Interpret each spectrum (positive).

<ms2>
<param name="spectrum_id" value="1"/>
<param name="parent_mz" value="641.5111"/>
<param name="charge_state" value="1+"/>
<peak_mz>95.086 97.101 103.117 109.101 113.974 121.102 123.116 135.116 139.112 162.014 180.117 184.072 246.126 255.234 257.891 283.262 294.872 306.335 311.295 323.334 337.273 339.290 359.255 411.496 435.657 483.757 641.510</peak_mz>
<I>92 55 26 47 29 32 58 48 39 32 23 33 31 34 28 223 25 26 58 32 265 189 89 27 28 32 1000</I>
<assignment>"C7H11+" "C7H13+" "" "C8H13+" "" "C9H13+" "C9H15+" "C10H15+" "C9H15O+" "" "" "C9H12O4+•" "C15H18O3+•" "" "" "C18H35O2+" "" "" "C20H39O2+" "" "C21H37O3+" "C21H39O3+" "C21H36NaO3+" "" "" "" "C39H70NaO5+ precursor"</assignment>
</ms2>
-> Tentative composition C39H70NaO5+. tR 3508 s.

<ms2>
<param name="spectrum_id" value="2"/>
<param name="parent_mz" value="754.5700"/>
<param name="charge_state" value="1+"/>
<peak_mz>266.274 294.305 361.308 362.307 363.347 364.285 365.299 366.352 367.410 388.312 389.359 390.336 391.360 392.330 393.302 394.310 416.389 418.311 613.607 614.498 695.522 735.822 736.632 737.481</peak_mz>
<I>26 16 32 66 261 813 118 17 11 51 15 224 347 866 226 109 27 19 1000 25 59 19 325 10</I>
<assignment>"" "" "" "C23H40NO2+" "" "C22H38NO3+" "" "" "" "" "" "C25H44NO2+" "" "" "C24H41O4+" "" "" "" "" "" "" "" "" ""</assignment>
</ms2>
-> Tentative composition C43H81NO7P+. A better scan would help confirm this. Estimated probability 0.76. tR 3511 s.

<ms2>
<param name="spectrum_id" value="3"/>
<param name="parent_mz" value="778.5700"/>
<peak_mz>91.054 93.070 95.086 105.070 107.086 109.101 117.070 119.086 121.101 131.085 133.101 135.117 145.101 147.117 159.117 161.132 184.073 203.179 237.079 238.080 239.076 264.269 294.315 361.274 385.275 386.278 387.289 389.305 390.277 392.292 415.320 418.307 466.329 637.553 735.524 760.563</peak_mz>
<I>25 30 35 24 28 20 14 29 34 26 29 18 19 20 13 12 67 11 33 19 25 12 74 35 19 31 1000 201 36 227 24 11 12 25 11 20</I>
<assignment>"" "" "" "" "" "" "" "" "" "" "" "" "" "" "" "" "C5H15NO4P+" "" "" "" "" "" "C20H40N+" "" "" "" "C25H39O3+" "C25H41O3+" "" "C20H43NO4P+" "" "" "" "" "" ""</assignment>
</ms2>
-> Tentative composition C45H81NO7P+. A better scan would help confirm this. Estimated probability 0.80. tR 3518 s.

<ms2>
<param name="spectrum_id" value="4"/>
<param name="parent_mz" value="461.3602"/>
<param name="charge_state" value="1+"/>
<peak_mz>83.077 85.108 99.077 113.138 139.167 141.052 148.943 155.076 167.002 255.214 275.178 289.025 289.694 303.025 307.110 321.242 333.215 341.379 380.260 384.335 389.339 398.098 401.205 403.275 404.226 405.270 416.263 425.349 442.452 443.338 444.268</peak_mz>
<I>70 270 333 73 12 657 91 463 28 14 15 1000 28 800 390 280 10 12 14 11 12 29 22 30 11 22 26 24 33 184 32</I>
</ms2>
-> Tentative composition C29H49O4+. A better scan would help confirm this. Some main peaks are unassigned, so the spectrum may be mixed. tR 3521 s.

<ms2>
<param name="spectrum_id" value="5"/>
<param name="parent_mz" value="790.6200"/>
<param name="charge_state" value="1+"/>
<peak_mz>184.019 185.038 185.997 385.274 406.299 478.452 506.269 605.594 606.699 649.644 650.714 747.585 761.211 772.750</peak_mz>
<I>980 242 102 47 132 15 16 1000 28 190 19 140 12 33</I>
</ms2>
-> Tentative composition C44H87NO8P+. What was isolated is the M+2 isotope of that ion. tR 3536 s.

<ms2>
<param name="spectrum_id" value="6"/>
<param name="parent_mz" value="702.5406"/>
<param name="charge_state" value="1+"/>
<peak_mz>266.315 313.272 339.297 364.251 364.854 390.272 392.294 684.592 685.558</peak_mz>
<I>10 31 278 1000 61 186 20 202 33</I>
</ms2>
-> The ion is C39H77NO7P+. A better scan would help confirm this. Estimated probability 0.97. tR 3542 s.

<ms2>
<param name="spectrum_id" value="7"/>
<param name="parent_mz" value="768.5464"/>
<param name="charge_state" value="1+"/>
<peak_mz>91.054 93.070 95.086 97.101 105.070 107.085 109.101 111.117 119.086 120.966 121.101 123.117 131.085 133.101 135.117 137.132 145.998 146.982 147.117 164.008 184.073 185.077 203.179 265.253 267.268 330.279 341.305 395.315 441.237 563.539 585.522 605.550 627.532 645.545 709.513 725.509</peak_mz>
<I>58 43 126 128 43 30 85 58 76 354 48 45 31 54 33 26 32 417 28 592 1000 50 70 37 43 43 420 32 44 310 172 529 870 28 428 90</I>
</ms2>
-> Low-mass fragments fit 133.101 C10H13+, 119.086 C9H11+, 111.117 C8H15+, 109.101 C8H13+, 97.101 C7H13+, 95.086 C7H11+, 91.054 C7H7+. tR 3543 s.

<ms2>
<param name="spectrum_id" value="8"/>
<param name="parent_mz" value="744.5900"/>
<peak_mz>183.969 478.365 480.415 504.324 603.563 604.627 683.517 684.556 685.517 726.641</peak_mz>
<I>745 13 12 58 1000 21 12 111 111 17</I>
<assignment>"" "" "" "" "" "" "" "" "C39H74O7P+ (loss of C3H9N)" ""</assignment>
</ms2>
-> Tentative composition C42H83NO7P+. Estimated probability 0.72. tR 3544 s.

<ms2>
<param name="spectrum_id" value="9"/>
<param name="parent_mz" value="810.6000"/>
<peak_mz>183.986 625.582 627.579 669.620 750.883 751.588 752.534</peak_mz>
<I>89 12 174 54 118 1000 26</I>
<assignment>"" "" "" "C45H81O3+" "" "C44H82NO6P+•" ""</assignment>
</ms2>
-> A weak lead: PC 38:4, C46H84NO8P, [M+H]+. Estimated probability 0.67. tR 3552 s.

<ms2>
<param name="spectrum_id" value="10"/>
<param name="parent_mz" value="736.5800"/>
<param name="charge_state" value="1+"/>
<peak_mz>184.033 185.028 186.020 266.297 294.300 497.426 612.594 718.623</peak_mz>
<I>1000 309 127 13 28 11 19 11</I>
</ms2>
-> Tentative composition C40H83NO8P+. A better scan would help confirm this. tR 3559 s.

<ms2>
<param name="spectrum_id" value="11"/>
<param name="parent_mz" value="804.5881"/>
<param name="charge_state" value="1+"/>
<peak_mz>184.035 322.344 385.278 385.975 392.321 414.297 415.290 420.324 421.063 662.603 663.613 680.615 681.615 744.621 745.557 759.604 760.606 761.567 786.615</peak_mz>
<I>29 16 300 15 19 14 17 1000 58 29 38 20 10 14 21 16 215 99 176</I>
<assignment>"" "" "C28H35N+•" "" "" "" "" "" "" "" "" "" "" "" "" "" "" "" ""</assignment>
</ms2>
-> Tentative composition C47H83NO7P+. Estimated probability 0.79. tR 3572 s.

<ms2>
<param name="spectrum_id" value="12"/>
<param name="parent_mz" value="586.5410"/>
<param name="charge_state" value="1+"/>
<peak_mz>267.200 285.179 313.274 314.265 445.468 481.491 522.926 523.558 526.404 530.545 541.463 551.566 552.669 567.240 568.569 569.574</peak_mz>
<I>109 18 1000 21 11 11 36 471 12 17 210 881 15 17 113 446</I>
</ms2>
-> Tentative composition C35H72NO5+. tR 3573 s.

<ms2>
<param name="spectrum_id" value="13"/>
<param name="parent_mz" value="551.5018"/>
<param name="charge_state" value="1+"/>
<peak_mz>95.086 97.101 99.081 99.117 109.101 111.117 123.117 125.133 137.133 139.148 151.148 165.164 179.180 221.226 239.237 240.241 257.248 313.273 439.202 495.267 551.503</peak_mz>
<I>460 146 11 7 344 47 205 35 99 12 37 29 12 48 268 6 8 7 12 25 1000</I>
<assignment>"C7H11+" "C7H13+" "" "" "C8H13+" "C8H15+" "C9H15+" "C9H17+" "C10H17+" "" "C11H19+" "C12H21+" "" "C16H29+" "C16H31O+" "" "" "" "" "" "C35H67O4+ precursor"</assignment>
</ms2>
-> The ion is C35H67O4+. Estimated probability 1.00. tR 3574 s.

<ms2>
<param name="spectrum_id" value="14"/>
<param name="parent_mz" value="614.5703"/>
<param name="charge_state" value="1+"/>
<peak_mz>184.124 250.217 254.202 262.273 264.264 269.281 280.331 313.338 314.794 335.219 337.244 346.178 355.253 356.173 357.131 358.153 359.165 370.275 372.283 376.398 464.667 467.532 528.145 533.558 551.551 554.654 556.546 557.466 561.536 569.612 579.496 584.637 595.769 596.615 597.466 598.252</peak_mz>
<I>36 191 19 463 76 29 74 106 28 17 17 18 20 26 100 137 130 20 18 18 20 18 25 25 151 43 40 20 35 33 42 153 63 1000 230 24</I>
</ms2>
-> Tentative composition C37H76NO5+. A better scan would help confirm this. Some main peaks are unassigned, so the spectrum may be mixed. tR 3579 s.

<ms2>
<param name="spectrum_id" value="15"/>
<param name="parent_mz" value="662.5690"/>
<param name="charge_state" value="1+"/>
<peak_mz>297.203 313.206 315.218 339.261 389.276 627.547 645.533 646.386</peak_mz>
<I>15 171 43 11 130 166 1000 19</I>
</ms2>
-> Tentative composition C41H76NO5+. tR 3582 s.

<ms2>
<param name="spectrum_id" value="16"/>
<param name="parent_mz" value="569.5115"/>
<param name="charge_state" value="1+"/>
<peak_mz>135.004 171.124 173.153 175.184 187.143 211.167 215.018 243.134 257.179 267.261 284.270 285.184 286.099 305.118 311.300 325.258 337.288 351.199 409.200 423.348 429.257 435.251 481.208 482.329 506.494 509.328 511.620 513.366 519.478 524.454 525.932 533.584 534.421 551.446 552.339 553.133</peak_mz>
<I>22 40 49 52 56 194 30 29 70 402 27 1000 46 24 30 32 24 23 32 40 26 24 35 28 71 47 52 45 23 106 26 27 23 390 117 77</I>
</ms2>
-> Tentative composition C35H69O5+. A better scan would help confirm this. tR 3583 s.

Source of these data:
Organism or sample type: Mus musculus
Instrument: LTQ Orbitrap Velos
Sample: time: 2 days; material: lung; method: lipidomics LC-MS/MS positive mode, LTQ Orbitrap Velos
Project: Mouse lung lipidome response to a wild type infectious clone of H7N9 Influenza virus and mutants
Tags: omics, lipidomics, H7N9
